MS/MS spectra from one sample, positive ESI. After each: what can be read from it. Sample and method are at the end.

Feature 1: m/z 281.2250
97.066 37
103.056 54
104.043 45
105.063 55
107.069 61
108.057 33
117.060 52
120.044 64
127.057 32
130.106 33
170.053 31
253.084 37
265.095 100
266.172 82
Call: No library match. Formula: undetermined. Elutes at 9.8 min.

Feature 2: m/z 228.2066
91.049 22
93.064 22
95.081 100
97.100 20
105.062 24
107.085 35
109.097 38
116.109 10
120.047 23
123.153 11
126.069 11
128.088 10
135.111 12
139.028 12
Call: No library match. Formula: undetermined. Fragments with one fitting formula: 97.100 C7H13+. Elutes at 9.9 min.

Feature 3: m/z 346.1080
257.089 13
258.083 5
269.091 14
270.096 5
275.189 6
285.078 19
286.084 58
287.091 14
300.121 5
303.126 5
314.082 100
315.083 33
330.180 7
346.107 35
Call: Ion formula probably C21H16NO4+. Elutes at 9.9 min.
Peak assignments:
286.084 C19H12NO2+
314.082 C20H12NO3+
346.107 precursor

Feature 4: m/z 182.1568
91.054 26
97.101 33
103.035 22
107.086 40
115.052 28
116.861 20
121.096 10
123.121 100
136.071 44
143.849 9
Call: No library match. Formula: undetermined. Fragments with one fitting formula: 107.086 C8H11+. Elutes at 9.9 min.

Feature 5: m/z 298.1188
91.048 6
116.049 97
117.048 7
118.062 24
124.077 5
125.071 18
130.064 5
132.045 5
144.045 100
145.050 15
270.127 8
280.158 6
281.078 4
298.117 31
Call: Ion formula probably C16H16N3O3+. Elutes at 10.0 min.
Peak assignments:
116.049 C8H6N+
125.071 C6H9N2O+
130.064 C9H8N+
132.045 C8H6NO+
144.045 C9H6NO+
298.117 precursor

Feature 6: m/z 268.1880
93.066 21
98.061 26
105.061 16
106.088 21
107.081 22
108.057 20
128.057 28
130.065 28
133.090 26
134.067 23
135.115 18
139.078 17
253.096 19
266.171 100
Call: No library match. Formula candidates: C15H26NO3+ 0.10. Elutes at 10.0 min.

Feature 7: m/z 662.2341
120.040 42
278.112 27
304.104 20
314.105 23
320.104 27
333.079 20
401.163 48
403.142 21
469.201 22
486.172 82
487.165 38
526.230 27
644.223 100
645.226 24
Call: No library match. Formula candidates: C39H36NO9+ 0.27; C34H36N3O11+ 0.19. Losses from the precursor: H2O to 644.223. Elutes at 10.0 min.

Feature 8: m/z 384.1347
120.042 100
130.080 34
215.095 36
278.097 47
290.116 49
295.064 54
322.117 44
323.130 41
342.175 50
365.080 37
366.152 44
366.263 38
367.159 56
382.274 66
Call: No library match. Formula: undetermined. Elutes at 10.1 min.

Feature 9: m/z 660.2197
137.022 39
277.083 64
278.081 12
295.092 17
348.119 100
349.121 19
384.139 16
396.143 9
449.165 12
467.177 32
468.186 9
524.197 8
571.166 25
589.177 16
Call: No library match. Formula candidates: C39H34NO9+ 0.36; C28H38NO17+ 0.35; C34H34N3O11+ 0.16. Elutes at 10.1 min.

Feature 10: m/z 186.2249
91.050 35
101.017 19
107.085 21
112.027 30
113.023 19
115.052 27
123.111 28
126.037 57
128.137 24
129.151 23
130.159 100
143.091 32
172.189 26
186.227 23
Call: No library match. Formula: undetermined. Elutes at 10.2 min.

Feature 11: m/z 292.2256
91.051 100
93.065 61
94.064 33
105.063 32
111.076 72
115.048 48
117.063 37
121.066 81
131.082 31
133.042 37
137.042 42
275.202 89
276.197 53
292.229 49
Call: Ion formula probably C18H30NO2+. Much of the strong signal is not assigned to this ion. Elutes at 10.2 min.

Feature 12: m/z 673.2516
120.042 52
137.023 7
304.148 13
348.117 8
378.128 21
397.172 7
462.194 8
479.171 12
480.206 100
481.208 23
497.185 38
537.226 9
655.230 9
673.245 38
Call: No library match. Formula: undetermined. Elutes at 10.3 min.

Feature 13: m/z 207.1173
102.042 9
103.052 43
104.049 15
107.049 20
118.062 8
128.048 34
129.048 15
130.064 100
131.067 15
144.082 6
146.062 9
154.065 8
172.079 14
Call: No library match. Formula: undetermined. Losses from the precursor: H2O + NH3 to 172.079. Elutes at 10.3 min.

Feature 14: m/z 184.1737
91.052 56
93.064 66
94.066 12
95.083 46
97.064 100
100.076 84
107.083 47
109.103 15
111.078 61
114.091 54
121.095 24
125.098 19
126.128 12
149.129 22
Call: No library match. Formula: undetermined. Elutes at 10.3 min.

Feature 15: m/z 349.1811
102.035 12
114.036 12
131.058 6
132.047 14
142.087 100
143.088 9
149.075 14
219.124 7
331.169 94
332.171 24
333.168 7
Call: Ion formula probably C15H29N2O5S+. Elutes at 10.4 min.
Peak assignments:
114.036 C5H8NS+
131.058 C8H7N2+
132.047 C5H10NOS+
142.087 C7H12NO2+
149.075 C5H13N2OS+
331.169 C15H27N2O4S+

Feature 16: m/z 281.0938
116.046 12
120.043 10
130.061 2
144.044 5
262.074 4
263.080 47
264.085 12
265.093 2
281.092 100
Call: Ion formula probably C16H13N2O3+. Elutes at 10.5 min.
Peak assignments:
120.043 C7H6NO+
144.044 C9H6NO+
263.080 C16H11N2O2+
281.092 precursor

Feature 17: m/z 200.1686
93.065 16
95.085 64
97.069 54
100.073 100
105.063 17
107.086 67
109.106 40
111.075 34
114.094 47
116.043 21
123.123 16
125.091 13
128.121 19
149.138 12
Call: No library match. Formula: undetermined. Losses from the precursor: C3H9NO2 to 109.106. Elutes at 10.6 min.

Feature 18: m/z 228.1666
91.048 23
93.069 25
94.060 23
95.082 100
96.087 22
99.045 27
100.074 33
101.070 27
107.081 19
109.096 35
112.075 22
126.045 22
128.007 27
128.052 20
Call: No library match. Formula: undetermined. Elutes at 10.6 min.

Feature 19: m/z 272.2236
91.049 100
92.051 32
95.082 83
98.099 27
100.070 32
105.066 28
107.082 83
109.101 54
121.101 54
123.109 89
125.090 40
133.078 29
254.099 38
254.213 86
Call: Ion formula probably C15H30NO3+. Much of the strong signal is not assigned to this ion. Elutes at 10.7 min.

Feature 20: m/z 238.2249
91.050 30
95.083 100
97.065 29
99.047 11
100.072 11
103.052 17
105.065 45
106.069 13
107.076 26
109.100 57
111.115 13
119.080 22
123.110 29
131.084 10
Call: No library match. Formula: undetermined. Fragments with one fitting formula: 111.115 C8H15+. Elutes at 10.9 min.

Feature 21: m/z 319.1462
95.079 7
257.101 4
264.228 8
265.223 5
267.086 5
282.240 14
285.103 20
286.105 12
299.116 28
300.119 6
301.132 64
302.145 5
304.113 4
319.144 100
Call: Ion formula probably C20H19N2O2+. Elutes at 11.0 min.
Peak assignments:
285.103 C19H13N2O+
301.132 C20H17N2O+
319.144 precursor

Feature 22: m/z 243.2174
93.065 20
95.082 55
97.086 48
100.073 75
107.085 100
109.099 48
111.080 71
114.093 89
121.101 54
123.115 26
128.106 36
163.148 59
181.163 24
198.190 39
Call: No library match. Formula: undetermined. Elutes at 11.1 min.

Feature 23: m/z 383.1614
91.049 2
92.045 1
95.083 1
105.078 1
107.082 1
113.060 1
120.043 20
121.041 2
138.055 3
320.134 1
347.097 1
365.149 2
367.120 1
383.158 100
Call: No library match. Formula candidates: C16H28N2NaO5S+ 0.15. Elutes at 11.2 min.

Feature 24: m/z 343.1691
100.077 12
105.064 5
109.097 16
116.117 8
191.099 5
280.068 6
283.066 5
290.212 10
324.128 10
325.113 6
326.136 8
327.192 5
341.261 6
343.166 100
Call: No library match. Formula: undetermined. Fragments with one fitting formula: 116.117 C5H14N3+, 105.064 C3H9N2O2+. Elutes at 11.2 min.

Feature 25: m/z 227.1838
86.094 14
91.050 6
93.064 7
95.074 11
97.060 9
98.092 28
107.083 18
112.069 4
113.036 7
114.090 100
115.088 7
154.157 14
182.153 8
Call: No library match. Formula: undetermined. Fragments with one fitting formula: 154.157 C10H20N+, 86.094 C5H12N+. Elutes at 11.3 min.

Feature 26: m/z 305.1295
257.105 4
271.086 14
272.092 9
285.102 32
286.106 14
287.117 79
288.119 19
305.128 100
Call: Ion formula probably C19H17N2O2+. Elutes at 11.3 min.
Peak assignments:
257.105 C18H13N2+
271.086 C18H11N2O+
287.117 C19H15N2O+
305.128 precursor

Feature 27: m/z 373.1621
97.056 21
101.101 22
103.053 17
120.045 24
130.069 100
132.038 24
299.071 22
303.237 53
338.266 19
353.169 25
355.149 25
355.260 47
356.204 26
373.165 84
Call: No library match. Formula: undetermined. Losses from the precursor: H2O to 355.149. Elutes at 11.4 min.

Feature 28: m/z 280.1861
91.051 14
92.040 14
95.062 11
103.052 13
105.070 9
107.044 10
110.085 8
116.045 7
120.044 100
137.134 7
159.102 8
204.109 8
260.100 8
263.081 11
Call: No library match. Formula: undetermined. Fragments with one fitting formula: 137.134 C10H17+, 105.070 C8H9+. Elutes at 11.5 min.

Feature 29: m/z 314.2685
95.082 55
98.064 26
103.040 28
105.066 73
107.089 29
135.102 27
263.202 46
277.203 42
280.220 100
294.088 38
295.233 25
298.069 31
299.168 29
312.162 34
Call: Ion formula probably C18H36NO3+. Much of the strong signal is not assigned to this ion. Elutes at 11.5 min.

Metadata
Organism: Bacteria (unidentified marine isolate)
Instrument: micrOTOF-Q II
Medium: A1 liquid medium
Insecticidal activity class: B
Extract: ethyl acetate
Material: bacterial culture extract
Method: C18 reverse phase, ESI positive, micrOTOF-Q II
Title: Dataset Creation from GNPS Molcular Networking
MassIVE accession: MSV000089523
